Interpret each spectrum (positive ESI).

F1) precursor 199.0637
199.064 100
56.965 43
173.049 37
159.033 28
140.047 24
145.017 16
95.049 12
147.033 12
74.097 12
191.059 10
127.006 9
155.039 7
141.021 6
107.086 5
By mass alone: 107.086 C8H11+, 95.049 C6H7O+. It comes off at 52 s.

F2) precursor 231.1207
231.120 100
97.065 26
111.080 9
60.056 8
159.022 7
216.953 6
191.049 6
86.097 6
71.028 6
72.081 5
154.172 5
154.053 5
By mass alone: 111.080 C7H11O+, 97.065 C6H9O+. It comes off at 53 s.

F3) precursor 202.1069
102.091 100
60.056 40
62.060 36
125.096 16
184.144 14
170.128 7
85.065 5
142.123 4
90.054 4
Ion formula probably C9H16NO4+. It comes off at 54 s.
Peak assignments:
  125.096 = C8H13O+ (CH3NO3 lost)
  102.091 = C5H12NO+
  85.065 = C5H9O+
  62.060 = C2H8NO+

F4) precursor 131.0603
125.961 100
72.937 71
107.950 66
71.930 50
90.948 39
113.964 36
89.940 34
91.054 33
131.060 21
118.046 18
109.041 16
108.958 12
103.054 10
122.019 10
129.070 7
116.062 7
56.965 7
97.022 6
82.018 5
The ion is C8H7N2+. A better scan would help confirm this. Much of the strong signal is not assigned to this ion. It comes off at 55 s.

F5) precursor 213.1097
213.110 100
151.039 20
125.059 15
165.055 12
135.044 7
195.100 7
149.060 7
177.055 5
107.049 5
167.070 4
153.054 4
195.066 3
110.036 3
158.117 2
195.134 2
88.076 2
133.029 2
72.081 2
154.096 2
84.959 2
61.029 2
Ion formula probably C9H18NaO4+. The call may need more than this one scan. It comes off at 56 s.

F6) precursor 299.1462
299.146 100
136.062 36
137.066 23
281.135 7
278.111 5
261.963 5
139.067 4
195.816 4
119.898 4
Mass differences fit H2O to 281.135. By mass alone: 136.062 C5H6N5+. Often a marker: 136.062 (protonated adenine); isomers are possible. It comes off at 57 s.

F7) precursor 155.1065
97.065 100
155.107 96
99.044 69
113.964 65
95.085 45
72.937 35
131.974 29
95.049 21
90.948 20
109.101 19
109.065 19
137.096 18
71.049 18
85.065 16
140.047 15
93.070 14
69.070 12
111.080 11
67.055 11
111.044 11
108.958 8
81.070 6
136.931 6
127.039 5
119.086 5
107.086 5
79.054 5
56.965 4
Ion C9H15O2+, likely [M+H]+ of C9H14O2; structure open. It comes off at 57 s.
Peak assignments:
  155.107 = C9H15O2+ precursor
  137.096 = C9H13O+ (H2O lost)
  119.086 = C9H11+ (2 H2O lost)
  111.080 = C7H11O+ (C2H4O lost)
  111.044 = C6H7O2+ (C3H8 lost)
  109.101 = C8H13+ (CH2O2 lost)
  109.065 = C7H9O+ (C2H6O lost)
  107.086 = C8H11+ (CH4O2 lost)
  99.044 = C5H7O2+ (C4H8 lost)
  97.065 = C6H9O+ (C3H6O lost)
  95.085 = C7H11+ (C2H4O2 lost)
  95.049 = C6H7O+ (C3H8O lost)
  93.070 = C7H9+ (C2H6O2 lost)
  85.065 = C5H9O+ (C4H6O lost)
  81.070 = C6H9+ (C3H6O2 lost)
  79.054 = C6H7+ (C3H8O2 lost)
  71.049 = C4H7O+ (C5H8O lost)
  69.070 = C5H9+ (C4H6O2 lost)
  67.055 = C5H7+ (C4H8O2 lost)

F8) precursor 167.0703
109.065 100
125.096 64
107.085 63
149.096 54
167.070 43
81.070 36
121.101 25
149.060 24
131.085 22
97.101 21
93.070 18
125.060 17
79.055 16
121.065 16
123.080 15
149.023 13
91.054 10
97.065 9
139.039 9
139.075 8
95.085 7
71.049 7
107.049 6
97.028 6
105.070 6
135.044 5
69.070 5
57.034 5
Ion C9H11O3+, likely [M+H]+ of C9H10O3; structure open. It comes off at 57 s.
Peak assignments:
  167.070 = C9H11O3+ precursor
  149.060 = C9H9O2+ (H2O lost)
  139.075 = C8H11O2+ (CO lost)
  139.039 = C7H7O3+ (C2H4 lost)
  135.044 = C8H7O2+ (CH4O lost)
  125.060 = C7H9O2+ (C2H2O lost)
  123.080 = C8H11O+ (CO2 lost)
  121.065 = C8H9O+ (CH2O2 lost)
  109.065 = C7H9O+ (C2H2O2 lost)
  107.049 = C7H7O+ (C2H4O2 lost)
  105.070 = C8H9+ (CH2O3 lost)
  97.065 = C6H9O+ (C3H2O2 lost)
  97.028 = C5H5O2+ (C4H6O lost)
  95.085 = C7H11+ (C2O3 lost)
  93.070 = C7H9+ (C2H2O3 lost)
  91.054 = C7H7+ (C2H4O3 lost)
  81.070 = C6H9+ (C3H2O3 lost)
  79.055 = C6H7+ (C3H4O3 lost)
  71.049 = C4H7O+ (C5H4O2 lost)
  69.070 = C5H9+ (C4H2O3 lost)
  57.034 = C3H5O+

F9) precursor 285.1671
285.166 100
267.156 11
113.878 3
Ion formula probably C13H26NaO5+. A better scan would help confirm this. It comes off at 57 s.
Peak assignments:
  285.166 = C13H26NaO5+ precursor
  267.156 = C13H24NaO4+ (H2O lost)

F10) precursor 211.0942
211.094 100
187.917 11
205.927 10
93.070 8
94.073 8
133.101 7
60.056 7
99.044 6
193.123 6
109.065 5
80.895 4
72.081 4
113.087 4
Ion formula probably C9H16NaO4+. This ion alone may not settle the call. It comes off at 58 s.

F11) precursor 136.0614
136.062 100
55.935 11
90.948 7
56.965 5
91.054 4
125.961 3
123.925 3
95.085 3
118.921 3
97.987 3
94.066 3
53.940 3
Ion formula probably C5H6N5+. A better scan would help confirm this. It comes off at 58 s.

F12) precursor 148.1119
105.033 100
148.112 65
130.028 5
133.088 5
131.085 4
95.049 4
Ion formula probably C10H14N+. Possibly formed in the source. Much of the strong signal is not assigned to this ion. It comes off at 59 s.

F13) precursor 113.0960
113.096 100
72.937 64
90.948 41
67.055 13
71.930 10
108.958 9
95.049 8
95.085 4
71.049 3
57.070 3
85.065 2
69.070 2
Ion formula probably C7H13O+. It comes off at 60 s.

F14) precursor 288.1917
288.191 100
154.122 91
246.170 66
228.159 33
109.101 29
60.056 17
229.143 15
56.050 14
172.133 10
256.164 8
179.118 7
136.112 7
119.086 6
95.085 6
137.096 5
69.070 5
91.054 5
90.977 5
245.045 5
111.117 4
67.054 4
Ion formula probably C13H26N3O4+. It comes off at 61 s.
Peak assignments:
  288.191 = C13H26N3O4+ precursor
  246.170 = C12H24NO4+ (CH2N2 lost)
  229.143 = C12H21O4+ (CH5N3 lost)
  228.159 = C12H22NO3+ (CH4N2O lost)
  179.118 = C10H15N2O+
  172.133 = C9H18NO2+
  154.122 = C9H16NO+
  137.096 = C9H13O+
  136.112 = C9H14N+
  119.086 = C9H11+
  111.117 = C8H15+
  109.101 = C8H13+
  95.085 = C7H11+
  91.054 = C7H7+
  69.070 = C5H9+
  67.054 = C5H7+
  56.050 = C3H6N+

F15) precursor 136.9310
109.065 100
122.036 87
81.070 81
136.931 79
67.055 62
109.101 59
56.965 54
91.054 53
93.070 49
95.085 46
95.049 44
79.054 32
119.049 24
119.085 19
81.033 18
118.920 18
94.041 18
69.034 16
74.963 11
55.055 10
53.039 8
Mass differences fit H2O to 118.920, HPO3 to 56.965. It comes off at 62 s.

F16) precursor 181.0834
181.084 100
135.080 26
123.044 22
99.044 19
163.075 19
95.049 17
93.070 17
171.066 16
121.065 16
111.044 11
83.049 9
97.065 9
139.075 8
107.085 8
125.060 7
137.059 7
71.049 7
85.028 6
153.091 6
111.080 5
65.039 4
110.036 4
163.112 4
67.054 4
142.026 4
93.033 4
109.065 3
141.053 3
By mass alone: 125.060 C7H9O2+, 123.044 C7H7O2+, 111.080 C7H11O+, 111.044 C6H7O2+, 109.065 C7H9O+, 99.044 C5H7O2+, 97.065 C6H9O+, 85.028 C4H5O2+, 83.049 C5H7O+, 71.049 C4H7O+, 67.054 C5H7+. It comes off at 62 s.

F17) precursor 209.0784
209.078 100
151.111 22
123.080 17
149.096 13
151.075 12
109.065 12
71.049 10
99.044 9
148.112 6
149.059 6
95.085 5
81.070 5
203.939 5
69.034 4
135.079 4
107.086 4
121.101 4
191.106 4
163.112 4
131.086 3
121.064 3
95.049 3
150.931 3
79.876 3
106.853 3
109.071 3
Ion formula probably C9H14NaO4+. It comes off at 63 s.
Peak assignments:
  209.078 = C9H14NaO4+ precursor
  151.075 = C9H11O2+ (H3NaO2 lost)
  149.059 = C9H9O2+ (H5NaO2 lost)
  135.079 = C7H12NaO+ (C2H2O3 lost)
  123.080 = C8H11O+ (CH3NaO3 lost)
  121.064 = C8H9O+ (CH5NaO3 lost)
  109.065 = C7H9O+
  107.086 = C8H11+
  99.044 = C5H7O2+
  95.085 = C7H11+
  95.049 = C6H7O+
  81.070 = C6H9+
  71.049 = C4H7O+
  69.034 = C4H5O+

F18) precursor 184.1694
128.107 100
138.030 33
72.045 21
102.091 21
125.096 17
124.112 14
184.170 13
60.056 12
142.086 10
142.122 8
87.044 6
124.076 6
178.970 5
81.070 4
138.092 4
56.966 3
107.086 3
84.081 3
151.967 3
Ion C11H22NO+, likely [M+H]+ of C11H21NO; structure open. It comes off at 65 s.
Peak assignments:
  184.170 = C11H22NO+ precursor
  142.122 = C8H16NO+ (C3H6 lost)
  128.107 = C7H14NO+ (C4H8 lost)
  125.096 = C8H13O+ (C3H9N lost)
  124.112 = C8H14N+ (C3H8O lost)
  102.091 = C5H12NO+ (C6H10 lost)
  81.070 = C6H9+
  72.045 = C3H6NO+

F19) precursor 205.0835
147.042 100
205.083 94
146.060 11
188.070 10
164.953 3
Ion formula probably C10H14NaO3+. A better scan would help confirm this. It comes off at 65 s.
Peak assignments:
  205.083 = C10H14NaO3+ precursor
  147.042 = C7H8NaO2+ (C3H6O lost)

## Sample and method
Source given for the study: environmental samples
Acquired on: Q Exactive
Sample: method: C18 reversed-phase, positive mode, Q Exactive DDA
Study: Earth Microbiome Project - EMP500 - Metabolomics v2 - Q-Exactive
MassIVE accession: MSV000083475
